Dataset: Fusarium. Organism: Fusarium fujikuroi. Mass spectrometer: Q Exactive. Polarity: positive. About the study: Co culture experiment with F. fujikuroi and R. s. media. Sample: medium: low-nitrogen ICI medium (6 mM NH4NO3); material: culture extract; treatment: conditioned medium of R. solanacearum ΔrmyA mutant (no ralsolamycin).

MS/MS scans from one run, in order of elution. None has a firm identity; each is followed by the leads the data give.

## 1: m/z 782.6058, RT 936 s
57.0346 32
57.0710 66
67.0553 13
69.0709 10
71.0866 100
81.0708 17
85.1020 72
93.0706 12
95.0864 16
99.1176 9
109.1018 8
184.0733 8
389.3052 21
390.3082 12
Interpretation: Best ion formula, uncertain: C45H85NO7P+.
Assigned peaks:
  57.0346 C3H5O+
  57.0710 C4H9+
  67.0553 C5H7+
  69.0709 C5H9+
  71.0866 C5H11+
  81.0708 C6H9+
  85.1020 C6H13+
  93.0706 C7H9+
  95.0864 C7H11+
  99.1176 C7H15+
  109.1018 C8H13+
  184.0733 C5H15NO4P+
  389.3052 C25H41O3+

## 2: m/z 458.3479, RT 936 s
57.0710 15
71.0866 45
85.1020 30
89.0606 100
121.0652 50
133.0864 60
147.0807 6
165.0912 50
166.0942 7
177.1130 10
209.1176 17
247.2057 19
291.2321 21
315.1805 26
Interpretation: [M+NH4]+ of C25H44O6; a weak lead is CCCCCCCCCc1ccc(OCCOCCOCCOCCOCCO)cc1 or something close to it. Class: Benzene and substituted derivatives.
Assigned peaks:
  57.0710 C4H9+
  71.0866 C5H11+
  85.1020 C6H13+
  121.0652 C8H9O+
  147.0807 C10H11O+
  165.0912 C10H13O2+
  209.1176 C12H17O3+
  247.2057 C17H27O+
  315.1805 C16H27O6+ (C9H21N lost)
Candidates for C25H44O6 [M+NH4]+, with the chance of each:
  CCCCCCCCCc1ccc(OCCOCCOCCOCCOCCO)cc1, p=17%
  CCCCCCC(C)(C)c1ccc(OCCOCCOCCOCCOCCO)cc1, p=13%
  other, p=70%

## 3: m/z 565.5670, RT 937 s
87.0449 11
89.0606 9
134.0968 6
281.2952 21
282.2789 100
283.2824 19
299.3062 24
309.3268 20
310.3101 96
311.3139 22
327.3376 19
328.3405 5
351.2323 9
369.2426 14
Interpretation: Likely N-[2-(hexadecanoylamino)ethyl]octadecanamide, CCCCCCCCCCCCCCCCCC(=O)NCCNC(=O)CCCCCCCCCCCCCCC or a close isomer (C36H72N2O2, [M+H]+).
Assigned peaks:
  87.0449 C4H7O2+
  134.0968 C9H12N+
  281.2952 C18H37N2+
  282.2789 C18H36NO+
  299.3062 C18H39N2O+
  309.3268 C20H41N2+
  327.3376 C20H43N2O+
Candidates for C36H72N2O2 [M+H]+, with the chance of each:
  N-[2-(hexadecanoylamino)ethyl]octadecanamide, CCCCCCCCCCCCCCCCCC(=O)NCCNC(=O)CCCCCCCCCCCCCCC, p=72%
  other, p=28%

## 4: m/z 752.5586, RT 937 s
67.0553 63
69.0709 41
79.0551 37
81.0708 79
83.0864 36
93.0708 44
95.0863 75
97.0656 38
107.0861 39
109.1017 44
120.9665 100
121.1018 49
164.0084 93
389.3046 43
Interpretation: Best ion formula, uncertain: C41H80NNaO7P+. This ion alone may not settle the call.
Assigned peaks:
  67.0553 C5H7+
  69.0709 C5H9+
  79.0551 C6H7+
  81.0708 C6H9+
  83.0864 C6H11+
  93.0708 C7H9+
  95.0863 C7H11+
  97.0656 C6H9O+
  107.0861 C8H11+
  109.1017 C8H13+
  121.1018 C9H13+
  164.0084 C2H8NNaO4P+
  389.3046 C23H42NaO3+

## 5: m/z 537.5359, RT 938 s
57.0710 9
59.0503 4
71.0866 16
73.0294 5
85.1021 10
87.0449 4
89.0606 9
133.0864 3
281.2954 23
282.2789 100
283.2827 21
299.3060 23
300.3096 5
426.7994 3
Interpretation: [M+H]+ of C34H68N2O2; a weak lead is N-[2-(hexadecanoylamino)ethyl]hexadecanamide, CCCCCCCCCCCCCCCC(=O)NCCNC(=O)CCCCCCCCCCCCCCC or something close to it. Class: Fatty Acyls.
Assigned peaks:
  57.0710 C4H9+
  71.0866 C5H11+
  73.0294 C3H5O2+
  85.1021 C6H13+
  281.2954 C18H37N2+
  282.2789 C18H36NO+
  299.3060 C18H39N2O+
Candidates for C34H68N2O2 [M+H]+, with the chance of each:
  N-[2-(hexadecanoylamino)ethyl]hexadecanamide, CCCCCCCCCCCCCCCC(=O)NCCNC(=O)CCCCCCCCCCCCCCC, p=63%
  other, p=37%

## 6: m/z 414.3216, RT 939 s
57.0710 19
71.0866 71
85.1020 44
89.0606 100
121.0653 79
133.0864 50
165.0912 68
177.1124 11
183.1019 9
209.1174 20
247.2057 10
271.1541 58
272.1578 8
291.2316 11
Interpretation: [M+NH4]+ of C23H40O5; a weak lead is nonoxynol 4, CCCCCCCCCc1ccc(OCCOCCOCCOCCO)cc1 or something close to it.
Assigned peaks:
  57.0710 C4H9+
  71.0866 C5H11+
  85.1020 C6H13+
  121.0653 C8H9O+
  165.0912 C10H13O2+
  183.1019 C10H15O3+
  209.1174 C12H17O3+
  271.1541 C14H23O5+ (C9H21N lost)
Candidates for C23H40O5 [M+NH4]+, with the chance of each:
  CCCCCCC(C)(C)c1ccc(OCCOCCOCCOCCO)cc1, p=30%
  nonoxynol 4, CCCCCCCCCc1ccc(OCCOCCOCCOCCO)cc1, p=15%
  other, p=55%

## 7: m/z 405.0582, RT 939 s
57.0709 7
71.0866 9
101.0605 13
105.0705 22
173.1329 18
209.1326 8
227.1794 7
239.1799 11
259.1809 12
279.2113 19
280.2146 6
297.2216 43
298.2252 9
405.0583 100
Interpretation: Best ion formula, uncertain: C20H14NaO8+. This ion alone may not settle the call.

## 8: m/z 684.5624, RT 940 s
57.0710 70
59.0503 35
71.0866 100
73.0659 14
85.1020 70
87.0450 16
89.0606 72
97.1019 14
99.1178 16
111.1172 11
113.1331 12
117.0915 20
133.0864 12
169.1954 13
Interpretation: Likely formula C36H74O10 ([M+NH4]+, ion C36H78NO10+). Class: Organooxygen compounds.
Assigned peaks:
  57.0710 C4H9+
  59.0503 C3H7O+
  71.0866 C5H11+
  73.0659 C4H9O+
  85.1020 C6H13+
  87.0450 C4H7O2+
  97.1019 C7H13+
  99.1178 C7H15+
  111.1172 C8H15+
  113.1331 C8H17+
  117.0915 C6H13O2+
  169.1954 C12H25+
Candidates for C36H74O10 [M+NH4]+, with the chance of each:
  CCCCCCCCCCCCOCC(C)OCC(C)OCC(C)OCC(C)OCC(C)OCC(C)OCCOCCOCCO, p=23%
  CCCCCCCCCCCCCCCCCCOCCOCCOCCOCCOCCOCCOCCOCCOCCO, p=6%
  CCCCCCCCCCCCCCOCC(C)OCC(C)OCC(C)OCC(C)OCCOCCOCCOCCOCCO, p=4%
  other, p=67%
